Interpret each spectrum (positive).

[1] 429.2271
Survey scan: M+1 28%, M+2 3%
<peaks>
131.0866 0.675 C10H11+
159.1177 0.429 C12H15+
161.1335 0.547 C12H17+
185.1353 0.450
199.1494 0.468 C15H19+
209.1335 0.852 C16H17+
211.1491 0.480 C16H19+
319.2433 1.000
337.2539 0.804
412.2838 0.520
</peaks>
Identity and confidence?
Ion formula probably C25H33O6+. Eluted at 384 s. Collision energy 15.

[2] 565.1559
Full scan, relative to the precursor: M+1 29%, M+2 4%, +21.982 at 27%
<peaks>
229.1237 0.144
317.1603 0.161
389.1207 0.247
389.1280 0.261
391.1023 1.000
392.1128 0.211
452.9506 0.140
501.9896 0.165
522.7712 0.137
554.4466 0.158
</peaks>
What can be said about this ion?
Losses from the precursor: C6H8O6 to 389.1280. No formula scored well. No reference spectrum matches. Eluted at 384 s. Collision energy 15.

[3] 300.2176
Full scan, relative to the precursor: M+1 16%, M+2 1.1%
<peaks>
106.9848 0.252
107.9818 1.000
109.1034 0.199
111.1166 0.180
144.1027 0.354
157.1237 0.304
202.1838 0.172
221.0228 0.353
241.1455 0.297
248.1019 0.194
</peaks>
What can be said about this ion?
Ion formula probably C16H30NO4+. A better scan would help confirm this. Some main peaks are unassigned, so the spectrum may be mixed. Eluted at 385 s. Collision energy 15.

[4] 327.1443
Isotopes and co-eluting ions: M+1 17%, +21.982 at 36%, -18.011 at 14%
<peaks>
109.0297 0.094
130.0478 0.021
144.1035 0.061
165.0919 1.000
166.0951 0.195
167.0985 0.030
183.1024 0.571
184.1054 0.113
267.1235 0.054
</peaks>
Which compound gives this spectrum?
Losses from the precursor: C6H10O5 to 165.0919. Fragments with one fitting formula: 109.0297 C6H5O2+. No formula scored well. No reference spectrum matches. Eluted at 386 s. Collision energy 15.

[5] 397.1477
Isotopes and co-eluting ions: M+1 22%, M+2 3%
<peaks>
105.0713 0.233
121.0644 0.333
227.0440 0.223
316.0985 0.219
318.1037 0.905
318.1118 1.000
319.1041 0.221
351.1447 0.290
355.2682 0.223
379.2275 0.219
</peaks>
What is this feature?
Losses from the precursor: CH2O2 to 351.1447. No formula scored well. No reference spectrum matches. Eluted at 387 s. Collision energy 15.

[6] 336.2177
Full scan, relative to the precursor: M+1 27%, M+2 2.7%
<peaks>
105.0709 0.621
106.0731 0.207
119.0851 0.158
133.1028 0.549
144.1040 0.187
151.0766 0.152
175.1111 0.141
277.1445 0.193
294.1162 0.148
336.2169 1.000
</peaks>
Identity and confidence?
Ion formula probably C19H30NO4+. Eluted at 388 s. Collision energy 15.

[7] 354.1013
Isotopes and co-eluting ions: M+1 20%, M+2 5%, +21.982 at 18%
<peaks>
107.0870 0.308 C8H11+
109.1001 0.192 C8H13+
115.0556 0.232 C9H7+
126.9700 0.171 CH3O5S+
151.0993 0.196
161.0588 0.417 C10H9O2+
189.0556 1.000 C11H9O3+
207.0733 0.213
217.1646 0.171
274.1474 0.523
</peaks>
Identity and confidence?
Ion C16H20NO6S+, likely [M+H]+ of C16H19NO6S; structure open. A better scan would help confirm this. Eluted at 389 s. Collision energy 15.

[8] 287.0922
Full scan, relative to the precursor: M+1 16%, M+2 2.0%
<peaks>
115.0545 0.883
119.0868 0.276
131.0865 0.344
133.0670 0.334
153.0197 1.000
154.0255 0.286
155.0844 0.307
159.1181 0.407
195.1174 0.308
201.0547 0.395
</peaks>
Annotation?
Ion formula probably C16H15O5+. Eluted at 390 s. Collision energy 15.

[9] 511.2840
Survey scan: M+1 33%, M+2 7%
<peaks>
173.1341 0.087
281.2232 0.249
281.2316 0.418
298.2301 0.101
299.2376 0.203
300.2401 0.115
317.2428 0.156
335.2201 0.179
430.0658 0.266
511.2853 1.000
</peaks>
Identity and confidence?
No formula scored well. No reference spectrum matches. Eluted at 391 s. Collision energy 15.

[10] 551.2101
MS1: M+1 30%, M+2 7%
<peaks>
203.1420 0.057
373.2316 0.081
375.1776 1.000 C19H28NaO6+
375.2130 0.057 C20H32NaO5+
375.2481 0.275
375.2560 0.124
376.1795 0.213
376.2581 0.103
377.1817 0.084
377.2291 0.067
</peaks>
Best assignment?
Ion formula probably C25H36NaO12+. Eluted at 391 s. Collision energy 15.

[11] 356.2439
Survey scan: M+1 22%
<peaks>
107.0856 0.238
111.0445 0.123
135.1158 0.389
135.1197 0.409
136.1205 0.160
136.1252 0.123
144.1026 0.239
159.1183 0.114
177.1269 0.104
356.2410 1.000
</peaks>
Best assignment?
Fragments with one fitting formula: 107.0856 C8H11+. No formula scored well. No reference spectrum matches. Eluted at 392 s. Collision energy 15.

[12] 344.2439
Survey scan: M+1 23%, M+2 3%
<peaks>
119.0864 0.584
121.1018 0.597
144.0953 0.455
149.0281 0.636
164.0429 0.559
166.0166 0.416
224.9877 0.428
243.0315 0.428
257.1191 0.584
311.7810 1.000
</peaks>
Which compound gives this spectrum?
Fragments with one fitting formula: 121.1018 C9H13+, 119.0864 C9H11+. No formula scored well. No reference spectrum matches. Eluted at 393 s. Collision energy 15.

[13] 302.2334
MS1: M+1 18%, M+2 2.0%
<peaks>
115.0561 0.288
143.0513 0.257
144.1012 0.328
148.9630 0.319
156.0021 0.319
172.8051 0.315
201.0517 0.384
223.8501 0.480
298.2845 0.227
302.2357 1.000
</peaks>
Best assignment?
Ion formula probably C16H32NO4+. A better scan would help confirm this. Some main peaks are unassigned, so the spectrum may be mixed. Eluted at 394 s. Collision energy 15.

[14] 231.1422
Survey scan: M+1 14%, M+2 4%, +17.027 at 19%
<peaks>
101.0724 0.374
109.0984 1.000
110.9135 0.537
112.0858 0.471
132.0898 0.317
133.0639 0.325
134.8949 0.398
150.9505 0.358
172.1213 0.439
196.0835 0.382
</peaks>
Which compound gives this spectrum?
No formula scored well. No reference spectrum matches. Eluted at 394 s. Collision energy 15.

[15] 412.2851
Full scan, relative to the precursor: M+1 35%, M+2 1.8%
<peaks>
133.1020 0.135 C10H13+
135.0817 1.000 C9H11O+
136.0858 0.098
159.1167 0.189 C12H15+
175.1129 0.069 C12H15O+
177.1271 0.532 C12H17O+
181.0876 0.075 C10H13O3+
199.1527 0.102
237.1454 0.229
283.0939 0.066
</peaks>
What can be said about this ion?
Ion formula probably C26H38NO3+. Eluted at 395 s. Collision energy 15.
Candidates for C26H34O3 [M+NH4]+, with the chance of each: 0.14 C=CC(=O)Oc1c(Cc2cc(C)cc(C(C)(C)C)c2O)cc(C)cc1C(C)(C)C; 0.86 not listed

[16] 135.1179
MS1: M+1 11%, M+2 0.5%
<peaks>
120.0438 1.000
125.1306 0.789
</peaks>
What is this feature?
Ion formula probably C10H15+. May be an in-source fragment. Some main peaks are unassigned, so the spectrum may be mixed. Eluted at 396 s. Collision energy 15.

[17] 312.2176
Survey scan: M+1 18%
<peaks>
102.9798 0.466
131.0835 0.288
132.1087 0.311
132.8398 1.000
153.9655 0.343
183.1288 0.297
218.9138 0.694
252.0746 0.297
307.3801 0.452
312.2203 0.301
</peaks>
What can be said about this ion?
Ion formula probably C17H30NO4+. A better scan would help confirm this. Some main peaks are unassigned, so the spectrum may be mixed. Eluted at 399 s. Collision energy 15.

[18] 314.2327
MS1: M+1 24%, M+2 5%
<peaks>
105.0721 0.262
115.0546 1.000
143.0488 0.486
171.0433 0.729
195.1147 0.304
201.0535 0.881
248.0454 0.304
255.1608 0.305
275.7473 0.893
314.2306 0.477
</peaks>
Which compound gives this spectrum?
Ion formula probably C17H32NO4+. A better scan would help confirm this. Some main peaks are unassigned, so the spectrum may be mixed. Eluted at 399 s. Collision energy 15.

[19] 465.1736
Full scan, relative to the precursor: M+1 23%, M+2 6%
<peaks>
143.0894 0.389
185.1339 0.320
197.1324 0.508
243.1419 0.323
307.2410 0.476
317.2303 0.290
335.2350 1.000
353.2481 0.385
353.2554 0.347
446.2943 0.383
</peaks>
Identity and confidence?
No formula scored well. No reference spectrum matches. Eluted at 400 s. Collision energy 15.

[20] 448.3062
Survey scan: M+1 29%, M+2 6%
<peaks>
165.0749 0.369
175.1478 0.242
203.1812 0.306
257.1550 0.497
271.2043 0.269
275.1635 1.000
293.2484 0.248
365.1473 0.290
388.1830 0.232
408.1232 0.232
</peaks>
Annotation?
Ion formula probably C26H42NO5+. Some main peaks are unassigned, so the spectrum may be mixed. Eluted at 401 s. Collision energy 15.

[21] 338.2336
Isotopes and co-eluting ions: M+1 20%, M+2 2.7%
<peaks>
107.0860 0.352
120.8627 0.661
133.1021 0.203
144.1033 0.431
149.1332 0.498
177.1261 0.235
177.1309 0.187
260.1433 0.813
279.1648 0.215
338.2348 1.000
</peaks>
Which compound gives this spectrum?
Ion formula probably C19H32NO4+. Eluted at 402 s. Collision energy 15.

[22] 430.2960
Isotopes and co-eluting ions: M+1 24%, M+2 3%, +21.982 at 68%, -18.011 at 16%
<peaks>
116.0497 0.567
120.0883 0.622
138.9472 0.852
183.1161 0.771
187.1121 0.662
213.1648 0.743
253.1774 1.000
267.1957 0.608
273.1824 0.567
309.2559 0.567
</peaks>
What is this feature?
Composition C26H40NO4+; not identified further. A better scan would help confirm this. Some main peaks are unassigned, so the spectrum may be mixed. Eluted at 404 s. Collision energy 15.

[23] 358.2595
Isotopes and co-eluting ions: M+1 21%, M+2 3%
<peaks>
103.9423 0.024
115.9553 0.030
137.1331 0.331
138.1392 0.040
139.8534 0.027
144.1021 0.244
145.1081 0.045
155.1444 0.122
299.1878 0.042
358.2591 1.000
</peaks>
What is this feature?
Losses from the precursor: C3H9N to 299.1878. Tentative formulas, best first: C19H36NO5+ (score 0.51, explains 48%). Top candidate: [M+H]+ of C19H35NO5. If C19H36NO5+: fragments: 299.1878 C16H27O5+, 155.1444 C10H19O+, 144.1021 C7H14NO2+, 137.1331 C10H17+. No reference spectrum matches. Eluted at 406 s. Collision energy 15.

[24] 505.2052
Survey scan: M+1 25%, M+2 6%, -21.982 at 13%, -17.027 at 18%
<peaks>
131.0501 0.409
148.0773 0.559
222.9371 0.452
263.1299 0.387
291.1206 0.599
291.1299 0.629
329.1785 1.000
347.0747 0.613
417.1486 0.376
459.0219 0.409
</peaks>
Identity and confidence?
Composition C24H34NaO10+; not identified further. A better scan would help confirm this. Eluted at 408 s. Collision energy 15.

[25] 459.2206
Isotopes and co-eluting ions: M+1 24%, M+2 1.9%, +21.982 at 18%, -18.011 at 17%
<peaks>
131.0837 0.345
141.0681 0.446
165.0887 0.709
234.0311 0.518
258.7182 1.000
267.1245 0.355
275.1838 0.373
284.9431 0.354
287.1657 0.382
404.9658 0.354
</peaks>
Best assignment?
Composition C20H36NaO10+; not identified further. A better scan would help confirm this. Eluted at 409 s. Collision energy 15.

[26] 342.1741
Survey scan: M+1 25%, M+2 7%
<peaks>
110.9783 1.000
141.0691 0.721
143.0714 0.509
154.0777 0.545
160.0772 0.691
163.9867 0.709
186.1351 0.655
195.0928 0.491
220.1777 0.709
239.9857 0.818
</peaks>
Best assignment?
Ion formula probably C17H28NO4S+. A better scan would help confirm this. Eluted at 409 s. Collision energy 15.

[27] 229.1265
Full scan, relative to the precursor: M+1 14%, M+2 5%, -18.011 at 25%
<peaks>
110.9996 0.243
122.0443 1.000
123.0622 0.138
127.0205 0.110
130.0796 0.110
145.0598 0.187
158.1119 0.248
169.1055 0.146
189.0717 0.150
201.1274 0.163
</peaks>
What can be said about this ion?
Losses from the precursor: C2H4O2 to 169.1055. No formula scored well. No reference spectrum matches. Eluted at 411 s. Collision energy 15.

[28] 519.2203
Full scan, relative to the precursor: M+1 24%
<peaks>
106.9126 0.049
165.0554 0.025
191.0937 0.025
302.1540 0.033
321.0686 0.029
343.1890 1.000 C19H28NaO4+
344.1927 0.167
345.1703 0.069
345.2396 0.036
519.2222 0.558 C25H36NaO10+ (precursor)
</peaks>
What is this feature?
Ion formula probably C25H36NaO10+. Eluted at 412 s. Collision energy 15.

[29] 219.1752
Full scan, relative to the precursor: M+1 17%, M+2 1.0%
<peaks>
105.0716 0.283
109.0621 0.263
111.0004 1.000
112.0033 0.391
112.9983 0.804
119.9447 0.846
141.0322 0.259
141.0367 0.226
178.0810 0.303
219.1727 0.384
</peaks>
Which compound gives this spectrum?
Ion formula probably C15H23O+. A better scan would help confirm this. Some main peaks are unassigned, so the spectrum may be mixed. Eluted at 413 s. Collision energy 15.

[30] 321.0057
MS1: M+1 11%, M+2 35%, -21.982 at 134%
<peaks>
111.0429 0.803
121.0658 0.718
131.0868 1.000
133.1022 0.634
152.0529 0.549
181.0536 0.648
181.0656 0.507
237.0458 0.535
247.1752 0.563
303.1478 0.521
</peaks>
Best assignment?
No formula scored well. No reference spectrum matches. Eluted at 417 s. Collision energy 15.

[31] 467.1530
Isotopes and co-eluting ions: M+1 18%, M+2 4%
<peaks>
209.1193 0.021
273.1118 0.030
291.1214 1.000 C14H20NaO5+
292.1240 0.177
293.1252 0.033
467.1549 0.021 C20H28NaO11+ (precursor)
</peaks>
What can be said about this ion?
Ion formula probably C20H28NaO11+. Eluted at 419 s. Collision energy 15.

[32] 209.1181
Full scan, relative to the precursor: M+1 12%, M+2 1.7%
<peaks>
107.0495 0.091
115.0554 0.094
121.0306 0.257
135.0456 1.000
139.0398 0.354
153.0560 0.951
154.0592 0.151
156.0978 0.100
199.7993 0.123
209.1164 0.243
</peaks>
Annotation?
Composition C12H17O3+; not identified further. A better scan would help confirm this. Eluted at 420 s. Collision energy 15.

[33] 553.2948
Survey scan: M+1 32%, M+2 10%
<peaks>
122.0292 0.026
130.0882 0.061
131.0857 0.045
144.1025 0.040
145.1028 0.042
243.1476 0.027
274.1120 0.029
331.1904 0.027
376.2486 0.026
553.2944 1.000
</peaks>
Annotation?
Fragments with one fitting formula: 131.0857 C10H11+. No formula scored well. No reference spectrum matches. Eluted at 420 s. Collision energy 15.

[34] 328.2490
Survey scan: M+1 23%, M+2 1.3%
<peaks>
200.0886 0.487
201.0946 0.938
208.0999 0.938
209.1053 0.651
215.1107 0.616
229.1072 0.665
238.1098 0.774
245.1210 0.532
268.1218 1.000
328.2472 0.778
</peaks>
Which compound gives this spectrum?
Ion formula probably C18H34NO4+. A better scan would help confirm this. Some main peaks are unassigned, so the spectrum may be mixed. Eluted at 421 s. Collision energy 15.

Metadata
Acquired on: Waters SYNAPT G2-S
